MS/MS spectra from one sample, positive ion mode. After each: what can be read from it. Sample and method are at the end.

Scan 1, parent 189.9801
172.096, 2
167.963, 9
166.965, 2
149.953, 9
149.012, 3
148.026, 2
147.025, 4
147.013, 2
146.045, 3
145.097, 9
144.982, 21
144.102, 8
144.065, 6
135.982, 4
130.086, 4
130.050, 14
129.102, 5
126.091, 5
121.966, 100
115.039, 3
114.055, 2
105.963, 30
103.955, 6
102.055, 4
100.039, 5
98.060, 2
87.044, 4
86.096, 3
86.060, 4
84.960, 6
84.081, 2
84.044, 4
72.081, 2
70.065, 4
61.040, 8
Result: Reads as inorganic or metal-containing ion. A better scan would help confirm this. It comes off at 0.3 min.

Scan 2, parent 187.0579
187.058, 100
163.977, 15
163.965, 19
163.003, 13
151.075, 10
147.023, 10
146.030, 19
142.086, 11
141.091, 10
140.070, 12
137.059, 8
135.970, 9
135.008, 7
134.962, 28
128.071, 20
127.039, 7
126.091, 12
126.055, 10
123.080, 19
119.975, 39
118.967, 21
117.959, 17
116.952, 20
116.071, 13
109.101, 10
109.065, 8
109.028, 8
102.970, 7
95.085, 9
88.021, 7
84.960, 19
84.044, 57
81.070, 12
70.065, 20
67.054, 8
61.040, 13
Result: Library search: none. Formula: undetermined. Low-mass fragments fit 84.044 C4H6NO+. Often a marker: 84.044 (glutamate or glutamine fragment); isomers are possible. It comes off at 0.3 min.

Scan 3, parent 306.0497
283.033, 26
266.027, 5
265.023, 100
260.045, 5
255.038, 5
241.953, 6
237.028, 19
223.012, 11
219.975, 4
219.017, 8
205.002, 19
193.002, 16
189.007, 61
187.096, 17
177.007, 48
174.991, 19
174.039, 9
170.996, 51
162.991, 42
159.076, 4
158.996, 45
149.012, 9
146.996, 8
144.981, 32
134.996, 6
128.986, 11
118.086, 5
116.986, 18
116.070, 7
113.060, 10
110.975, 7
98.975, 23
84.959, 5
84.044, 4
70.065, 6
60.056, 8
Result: Reads as metal adduct ion. It comes off at 0.3 min.

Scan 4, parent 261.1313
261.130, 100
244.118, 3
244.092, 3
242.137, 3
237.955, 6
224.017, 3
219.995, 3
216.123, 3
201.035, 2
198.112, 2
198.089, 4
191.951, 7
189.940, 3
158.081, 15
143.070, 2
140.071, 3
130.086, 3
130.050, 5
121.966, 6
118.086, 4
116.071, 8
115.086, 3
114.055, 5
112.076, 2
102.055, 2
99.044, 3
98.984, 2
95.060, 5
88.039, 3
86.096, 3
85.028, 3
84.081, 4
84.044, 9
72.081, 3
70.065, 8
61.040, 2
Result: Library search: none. Formula: undetermined. Low-mass fragments fit 116.071 C5H10NO2+, 114.055 C5H8NO2+, 95.060 C5H7N2+, 84.044 C4H6NO+, 70.065 C4H8N+. Often a marker: 84.044 (glutamate or glutamine fragment), 70.065 (proline immonium); isomers are possible. It comes off at 0.4 min.

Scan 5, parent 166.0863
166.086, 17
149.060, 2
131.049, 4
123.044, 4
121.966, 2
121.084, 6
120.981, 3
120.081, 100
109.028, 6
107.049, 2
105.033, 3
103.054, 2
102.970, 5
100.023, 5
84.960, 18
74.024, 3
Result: Fragments: 123.044 C7H7O2+, 120.081 C8H10N+, 109.028 C6H5O2+. Likely Phenylalanine, NC(Cc1ccccc1)C(=O)O (C9H11NO2, [M+H]+). It comes off at 0.4 min.
Candidates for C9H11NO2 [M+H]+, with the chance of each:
Phenylalanine, NC(Cc1ccccc1)C(=O)O (81%)
not listed (19%)

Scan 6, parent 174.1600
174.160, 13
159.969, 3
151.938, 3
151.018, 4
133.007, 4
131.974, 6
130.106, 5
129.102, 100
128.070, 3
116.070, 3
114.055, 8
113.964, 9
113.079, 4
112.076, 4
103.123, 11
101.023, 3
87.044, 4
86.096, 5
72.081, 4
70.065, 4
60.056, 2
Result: Ion formula probably C8H20N3O+. The call may need more than this one scan. It comes off at 0.4 min.
Candidates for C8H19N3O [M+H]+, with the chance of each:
1-[3-(dimethylamino)propyl]-3-ethylurea, CCNC(=O)NCCCN(C)C (14%)
not listed (86%)

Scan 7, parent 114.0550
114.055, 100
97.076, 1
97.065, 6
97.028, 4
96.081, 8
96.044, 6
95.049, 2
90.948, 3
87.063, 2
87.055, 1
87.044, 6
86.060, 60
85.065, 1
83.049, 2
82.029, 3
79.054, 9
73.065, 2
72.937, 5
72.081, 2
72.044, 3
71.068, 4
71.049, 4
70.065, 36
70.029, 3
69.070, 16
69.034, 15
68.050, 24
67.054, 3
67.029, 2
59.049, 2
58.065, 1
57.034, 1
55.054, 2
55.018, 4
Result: Ion C5H8NO2+, likely [M+H]+ of C5H7NO2; structure open. It comes off at 0.4 min.
Candidates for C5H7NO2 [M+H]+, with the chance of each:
Glutarimide, O=C1CCCC(=O)N1 (4%)
3-methyl-1H-pyrrole-2,5-diol, Cc1cc(O)[nH]c1O (4%)
4-cyanobutanoic acid, N#CCCCC(=O)O (4%)
not listed (88%)

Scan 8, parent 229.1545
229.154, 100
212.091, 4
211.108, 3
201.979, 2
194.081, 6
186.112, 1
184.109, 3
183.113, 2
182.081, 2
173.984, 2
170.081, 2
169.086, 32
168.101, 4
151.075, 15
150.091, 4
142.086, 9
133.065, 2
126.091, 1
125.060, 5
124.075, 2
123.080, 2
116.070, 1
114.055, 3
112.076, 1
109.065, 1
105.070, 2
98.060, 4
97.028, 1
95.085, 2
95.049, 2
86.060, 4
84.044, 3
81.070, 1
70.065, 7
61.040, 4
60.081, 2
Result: Fragments: 169.086 C9H13O3+, 168.101 C9H14NO2+, 151.075 C9H11O2+, 142.086 C7H12NO2+, 125.060 C7H9O2+, 70.065 C4H8N+. Ion formula probably C11H21N2O3+. It comes off at 0.4 min.

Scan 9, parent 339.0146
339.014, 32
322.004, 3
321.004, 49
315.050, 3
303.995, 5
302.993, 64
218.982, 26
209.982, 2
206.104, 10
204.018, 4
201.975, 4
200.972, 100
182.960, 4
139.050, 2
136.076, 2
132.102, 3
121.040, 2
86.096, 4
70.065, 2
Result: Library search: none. Formula: undetermined. Losses from the precursor: H2O to 321.004, 2 H2O to 302.993. It comes off at 0.4 min.

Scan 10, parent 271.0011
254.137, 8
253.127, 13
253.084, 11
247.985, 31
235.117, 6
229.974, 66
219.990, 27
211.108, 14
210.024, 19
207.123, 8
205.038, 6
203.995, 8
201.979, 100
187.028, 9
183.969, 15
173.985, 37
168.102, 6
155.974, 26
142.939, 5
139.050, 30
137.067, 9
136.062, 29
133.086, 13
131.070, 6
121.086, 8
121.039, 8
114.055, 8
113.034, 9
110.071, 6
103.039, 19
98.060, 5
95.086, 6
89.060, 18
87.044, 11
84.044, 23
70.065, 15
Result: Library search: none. Formula: undetermined. Low-mass fragments fit 113.034 C4H5N2O2+, 70.065 C4H8N+. Often a marker: 70.065 (proline immonium); isomers are possible. It comes off at 0.4 min.

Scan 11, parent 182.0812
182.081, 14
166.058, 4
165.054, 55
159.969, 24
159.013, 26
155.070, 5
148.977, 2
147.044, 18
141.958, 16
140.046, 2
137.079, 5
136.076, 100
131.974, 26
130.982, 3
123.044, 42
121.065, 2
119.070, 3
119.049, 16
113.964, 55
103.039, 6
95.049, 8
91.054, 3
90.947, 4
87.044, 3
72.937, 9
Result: Likely Tyrosine, NC(Cc1ccc(O)cc1)C(=O)O (C9H11NO3, [M+H]+). It comes off at 0.4 min.
Candidates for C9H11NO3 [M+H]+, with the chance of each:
Tyrosine, NC(Cc1ccc(O)cc1)C(=O)O (76%)
not listed (24%)

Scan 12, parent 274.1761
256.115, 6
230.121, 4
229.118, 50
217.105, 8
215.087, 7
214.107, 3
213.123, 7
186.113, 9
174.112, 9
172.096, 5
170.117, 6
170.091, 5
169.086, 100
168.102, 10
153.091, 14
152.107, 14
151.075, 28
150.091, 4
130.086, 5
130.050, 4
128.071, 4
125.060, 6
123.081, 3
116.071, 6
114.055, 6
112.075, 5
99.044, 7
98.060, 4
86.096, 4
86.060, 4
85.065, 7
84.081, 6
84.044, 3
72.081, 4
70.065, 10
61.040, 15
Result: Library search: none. Tentative formulas, best first: C12H24N3O4+ 0.54. If right, neutral C12H23N3O4, [M+H]+. If C12H24N3O4+: peaks explained: 229.118 C10H17N2O4+, 169.086 C9H13O3+, 152.107 C9H14NO+, 151.075 C9H11O2+. Losses from the precursor: C2H7N to 229.118. It comes off at 0.4 min.

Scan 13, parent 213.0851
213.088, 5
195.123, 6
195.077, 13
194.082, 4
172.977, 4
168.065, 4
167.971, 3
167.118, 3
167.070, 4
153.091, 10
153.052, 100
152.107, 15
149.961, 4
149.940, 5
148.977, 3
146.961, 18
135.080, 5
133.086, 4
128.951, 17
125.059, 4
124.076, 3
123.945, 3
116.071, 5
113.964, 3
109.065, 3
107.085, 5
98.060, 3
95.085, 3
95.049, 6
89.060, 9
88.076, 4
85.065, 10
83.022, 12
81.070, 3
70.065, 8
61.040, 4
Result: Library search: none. Formula: undetermined. Low-mass fragments fit 95.049 C6H7O+, 89.060 C4H9O2+, 85.065 C5H9O+, 70.065 C4H8N+. It comes off at 0.4 min.

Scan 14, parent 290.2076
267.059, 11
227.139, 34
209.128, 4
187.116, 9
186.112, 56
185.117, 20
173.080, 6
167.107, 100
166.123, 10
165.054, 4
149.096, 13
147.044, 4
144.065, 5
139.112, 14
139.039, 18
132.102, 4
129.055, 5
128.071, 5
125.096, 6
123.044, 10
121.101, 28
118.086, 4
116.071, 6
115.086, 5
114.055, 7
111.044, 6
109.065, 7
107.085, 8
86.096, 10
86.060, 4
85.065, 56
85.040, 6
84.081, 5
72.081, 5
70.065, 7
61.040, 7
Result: Ion formula probably C13H28N3O4+. The call may need more than this one scan. It comes off at 0.4 min.

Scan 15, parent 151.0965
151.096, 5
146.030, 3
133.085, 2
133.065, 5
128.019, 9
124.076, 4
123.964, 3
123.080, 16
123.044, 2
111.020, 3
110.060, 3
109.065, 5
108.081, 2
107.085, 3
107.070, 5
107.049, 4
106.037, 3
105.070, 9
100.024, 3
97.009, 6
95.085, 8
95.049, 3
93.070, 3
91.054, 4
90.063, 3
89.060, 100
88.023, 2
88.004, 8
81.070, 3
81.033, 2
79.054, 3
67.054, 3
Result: Likely Triethylene glycol, OCCOCCOCCO (C6H14O4, [M+H]+). Likely class: Organooxygen compounds. It comes off at 0.5 min.
Candidates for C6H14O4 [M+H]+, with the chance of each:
Triethylene glycol, OCCOCCOCCO (78%)
not listed (22%)

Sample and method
Source given for the study: built environment
Instrument: Q Exactive
Sample: setting: research building; material: metal surface swab; surface location: door_handle_lab; method: C18 positive ESI Q Exactive Plus; extract: 50% ethanol
Data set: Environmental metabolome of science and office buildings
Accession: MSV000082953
